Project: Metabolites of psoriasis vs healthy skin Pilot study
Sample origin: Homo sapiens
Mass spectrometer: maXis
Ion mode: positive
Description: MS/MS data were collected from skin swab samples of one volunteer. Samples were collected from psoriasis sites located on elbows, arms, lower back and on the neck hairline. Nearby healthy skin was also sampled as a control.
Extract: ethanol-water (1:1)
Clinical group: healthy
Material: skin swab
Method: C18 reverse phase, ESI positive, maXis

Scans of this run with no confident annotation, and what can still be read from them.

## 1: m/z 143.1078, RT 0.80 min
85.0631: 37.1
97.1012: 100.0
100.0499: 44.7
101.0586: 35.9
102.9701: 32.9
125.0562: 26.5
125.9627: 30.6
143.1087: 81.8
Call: Mass differences fit CH2O2 to 97.1012. Small ions: 97.1012 C7H13+.

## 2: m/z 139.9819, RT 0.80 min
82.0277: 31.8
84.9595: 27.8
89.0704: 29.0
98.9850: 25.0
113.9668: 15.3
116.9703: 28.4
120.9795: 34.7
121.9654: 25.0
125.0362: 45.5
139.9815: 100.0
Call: Reads as inorganic or metal-containing ion. Confidence 0.65.

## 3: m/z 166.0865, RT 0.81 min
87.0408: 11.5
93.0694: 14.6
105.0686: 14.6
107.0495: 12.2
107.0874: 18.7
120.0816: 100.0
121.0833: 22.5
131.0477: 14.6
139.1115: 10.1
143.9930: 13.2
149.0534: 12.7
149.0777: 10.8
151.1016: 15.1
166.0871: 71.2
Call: Ion formula C9H12NO2+; adduct and structure open.

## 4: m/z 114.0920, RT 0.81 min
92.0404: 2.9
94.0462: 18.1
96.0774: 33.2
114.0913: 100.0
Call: Best ion formula, uncertain: C6H12NO+. This scan alone may not settle the call.

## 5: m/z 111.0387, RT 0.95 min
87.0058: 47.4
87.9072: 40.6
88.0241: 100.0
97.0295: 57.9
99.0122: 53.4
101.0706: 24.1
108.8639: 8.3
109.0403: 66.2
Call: Unknown.

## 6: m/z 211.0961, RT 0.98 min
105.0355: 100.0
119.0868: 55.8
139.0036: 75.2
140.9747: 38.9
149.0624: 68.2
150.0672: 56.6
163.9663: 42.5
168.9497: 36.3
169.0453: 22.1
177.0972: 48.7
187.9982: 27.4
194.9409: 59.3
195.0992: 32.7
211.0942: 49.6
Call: Best ion formula, uncertain: C11H15O4+. This scan alone may not settle the call. Some main peaks are unassigned, so the spectrum may be mixed.

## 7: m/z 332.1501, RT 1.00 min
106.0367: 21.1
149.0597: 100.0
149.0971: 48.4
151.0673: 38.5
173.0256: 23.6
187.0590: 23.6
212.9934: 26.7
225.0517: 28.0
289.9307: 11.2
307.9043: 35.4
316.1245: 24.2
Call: Best ion formula, uncertain: C18H22NO5+. This scan alone may not settle the call.

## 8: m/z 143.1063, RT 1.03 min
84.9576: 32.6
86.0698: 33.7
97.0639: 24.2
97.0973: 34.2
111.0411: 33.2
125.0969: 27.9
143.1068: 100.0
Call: Ion formula C8H15O2+; adduct and structure open. This scan alone may not settle the call.

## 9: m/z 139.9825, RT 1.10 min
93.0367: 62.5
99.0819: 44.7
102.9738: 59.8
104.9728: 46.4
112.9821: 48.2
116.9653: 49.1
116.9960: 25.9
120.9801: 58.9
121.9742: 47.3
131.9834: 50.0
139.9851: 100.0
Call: Reads as inorganic or metal-containing ion. Confidence 0.65.

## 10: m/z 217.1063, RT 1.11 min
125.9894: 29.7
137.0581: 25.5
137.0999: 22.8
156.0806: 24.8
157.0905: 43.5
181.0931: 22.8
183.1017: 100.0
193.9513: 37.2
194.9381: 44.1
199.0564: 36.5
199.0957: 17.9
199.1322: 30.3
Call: Mass differences fit H2O to 199.0957.

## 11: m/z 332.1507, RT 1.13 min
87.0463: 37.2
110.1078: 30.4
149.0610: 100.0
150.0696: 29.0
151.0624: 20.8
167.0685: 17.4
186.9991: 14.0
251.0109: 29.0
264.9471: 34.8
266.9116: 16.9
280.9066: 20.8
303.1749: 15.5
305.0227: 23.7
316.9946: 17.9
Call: Best ion formula, uncertain: C18H22NO5+. This scan alone may not settle the call. Some main peaks are unassigned, so the spectrum may be mixed.

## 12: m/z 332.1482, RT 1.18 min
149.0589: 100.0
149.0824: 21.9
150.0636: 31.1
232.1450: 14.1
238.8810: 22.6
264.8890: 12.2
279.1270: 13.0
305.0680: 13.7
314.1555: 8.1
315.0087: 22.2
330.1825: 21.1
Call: Best ion formula, uncertain: C18H22NO5+. This scan alone may not settle the call.

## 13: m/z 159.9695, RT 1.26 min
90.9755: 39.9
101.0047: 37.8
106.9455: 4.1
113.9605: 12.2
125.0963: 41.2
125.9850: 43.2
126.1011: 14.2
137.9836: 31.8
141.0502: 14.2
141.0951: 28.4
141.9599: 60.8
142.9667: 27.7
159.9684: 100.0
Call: Mass differences fit H2O to 141.9599.

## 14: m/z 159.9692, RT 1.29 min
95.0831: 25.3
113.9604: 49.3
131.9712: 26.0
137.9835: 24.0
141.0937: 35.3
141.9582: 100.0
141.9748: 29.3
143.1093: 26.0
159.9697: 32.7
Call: Reads as inorganic or metal-containing ion. Confidence 0.65.

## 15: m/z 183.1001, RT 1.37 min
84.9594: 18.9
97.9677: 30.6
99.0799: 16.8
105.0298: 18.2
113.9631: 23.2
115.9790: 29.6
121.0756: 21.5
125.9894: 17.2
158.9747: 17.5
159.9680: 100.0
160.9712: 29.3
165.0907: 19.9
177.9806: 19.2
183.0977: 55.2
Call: Small ions: 121.0756 C7H9N2+.

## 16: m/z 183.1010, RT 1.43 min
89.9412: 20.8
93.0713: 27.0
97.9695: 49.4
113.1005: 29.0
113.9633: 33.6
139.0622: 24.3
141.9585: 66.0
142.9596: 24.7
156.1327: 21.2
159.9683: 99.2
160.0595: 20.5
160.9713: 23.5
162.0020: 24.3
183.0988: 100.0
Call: Reads as inorganic or metal-containing ion. This scan alone may not settle the call. Confidence 0.78.

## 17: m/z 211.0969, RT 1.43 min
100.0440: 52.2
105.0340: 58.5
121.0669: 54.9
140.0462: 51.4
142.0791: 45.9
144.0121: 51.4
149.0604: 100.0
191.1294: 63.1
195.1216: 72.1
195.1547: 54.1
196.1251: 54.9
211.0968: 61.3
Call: [M+H]+ of C11H14O4; best candidate, uncertain: 2-(2-Hydroxyethoxy)ethyl benzoate, O=C(OCCOCCO)c1ccccc1. Some main peaks are unassigned, so the spectrum may be mixed.

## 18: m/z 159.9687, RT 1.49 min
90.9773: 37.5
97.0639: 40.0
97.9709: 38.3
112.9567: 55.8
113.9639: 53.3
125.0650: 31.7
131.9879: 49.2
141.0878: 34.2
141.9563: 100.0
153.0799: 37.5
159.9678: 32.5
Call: Reads as inorganic or metal-containing ion. Confidence 0.65.

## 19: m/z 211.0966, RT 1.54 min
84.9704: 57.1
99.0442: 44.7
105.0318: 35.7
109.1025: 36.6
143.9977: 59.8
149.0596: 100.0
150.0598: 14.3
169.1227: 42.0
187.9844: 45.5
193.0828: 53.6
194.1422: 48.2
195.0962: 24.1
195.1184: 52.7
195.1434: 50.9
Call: Small ions: 99.0442 C5H7O2+.

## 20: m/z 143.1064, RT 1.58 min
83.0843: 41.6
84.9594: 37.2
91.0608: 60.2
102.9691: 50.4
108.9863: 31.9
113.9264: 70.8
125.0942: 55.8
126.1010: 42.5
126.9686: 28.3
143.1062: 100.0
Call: Best ion formula, uncertain: C8H15O2+. This scan alone may not settle the call. Some main peaks are unassigned, so the spectrum may be mixed.

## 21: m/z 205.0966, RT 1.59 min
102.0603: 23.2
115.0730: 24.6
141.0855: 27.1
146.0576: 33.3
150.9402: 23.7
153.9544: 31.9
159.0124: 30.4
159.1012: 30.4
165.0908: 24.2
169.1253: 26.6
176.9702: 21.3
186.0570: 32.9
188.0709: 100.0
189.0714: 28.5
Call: Ion formula C11H13N2O2+; adduct and structure open. This scan alone may not settle the call. Some main peaks are unassigned, so the spectrum may be mixed.

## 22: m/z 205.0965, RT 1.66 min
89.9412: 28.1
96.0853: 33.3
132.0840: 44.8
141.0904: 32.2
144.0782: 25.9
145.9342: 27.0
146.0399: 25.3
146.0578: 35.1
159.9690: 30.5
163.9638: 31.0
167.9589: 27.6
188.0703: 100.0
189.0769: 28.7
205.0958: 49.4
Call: Ion formula C11H13N2O2+; adduct and structure open. This scan alone may not settle the call. Some main peaks are unassigned, so the spectrum may be mixed.

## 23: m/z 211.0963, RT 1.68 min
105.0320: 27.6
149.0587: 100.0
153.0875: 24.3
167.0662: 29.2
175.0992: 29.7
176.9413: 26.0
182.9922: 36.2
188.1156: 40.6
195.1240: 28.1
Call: Best ion formula, uncertain: C11H15O4+. This scan alone may not settle the call. Some main peaks are unassigned, so the spectrum may be mixed.

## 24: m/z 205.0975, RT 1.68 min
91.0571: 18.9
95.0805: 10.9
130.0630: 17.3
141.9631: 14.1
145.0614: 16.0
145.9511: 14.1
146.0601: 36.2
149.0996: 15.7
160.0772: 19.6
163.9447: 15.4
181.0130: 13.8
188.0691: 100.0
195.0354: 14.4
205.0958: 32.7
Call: Ion C11H13N2O2+, likely [M+H]+ of C11H12N2O2; structure open.

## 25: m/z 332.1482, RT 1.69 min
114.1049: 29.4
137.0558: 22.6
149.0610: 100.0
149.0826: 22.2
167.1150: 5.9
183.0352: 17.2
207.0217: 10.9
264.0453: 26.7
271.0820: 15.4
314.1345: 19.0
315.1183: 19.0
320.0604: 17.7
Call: Best ion formula, uncertain: C18H22NO5+. This scan alone may not settle the call.

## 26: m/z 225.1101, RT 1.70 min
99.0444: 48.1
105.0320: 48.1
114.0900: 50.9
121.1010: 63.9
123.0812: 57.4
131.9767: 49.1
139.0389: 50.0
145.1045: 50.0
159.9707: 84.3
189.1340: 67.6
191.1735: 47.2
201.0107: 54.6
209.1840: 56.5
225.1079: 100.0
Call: Mass differences fit HCl to 189.1340. Small ions: 139.0389 C7H7O3+, 121.1010 C9H13+, 99.0444 C5H7O2+.

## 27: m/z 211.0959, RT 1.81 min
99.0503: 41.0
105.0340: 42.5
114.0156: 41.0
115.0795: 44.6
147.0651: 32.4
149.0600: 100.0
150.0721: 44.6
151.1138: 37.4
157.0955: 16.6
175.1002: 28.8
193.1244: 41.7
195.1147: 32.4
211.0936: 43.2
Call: Best ion formula, uncertain: C11H15O4+. This scan alone may not settle the call. Some main peaks are unassigned, so the spectrum may be mixed.

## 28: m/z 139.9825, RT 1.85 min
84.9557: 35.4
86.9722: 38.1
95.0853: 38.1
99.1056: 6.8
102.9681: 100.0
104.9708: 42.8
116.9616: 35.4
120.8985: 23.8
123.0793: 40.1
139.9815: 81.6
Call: Reads as inorganic or metal-containing ion. Confidence 0.65.

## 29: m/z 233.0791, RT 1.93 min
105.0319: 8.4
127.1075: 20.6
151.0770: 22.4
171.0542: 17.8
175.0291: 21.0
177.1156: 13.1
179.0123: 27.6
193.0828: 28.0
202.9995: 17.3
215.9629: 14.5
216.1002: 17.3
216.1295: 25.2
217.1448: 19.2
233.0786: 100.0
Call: Best ion formula, uncertain: C11H14NaO4+. This scan alone may not settle the call. Some main peaks are unassigned, so the spectrum may be mixed.
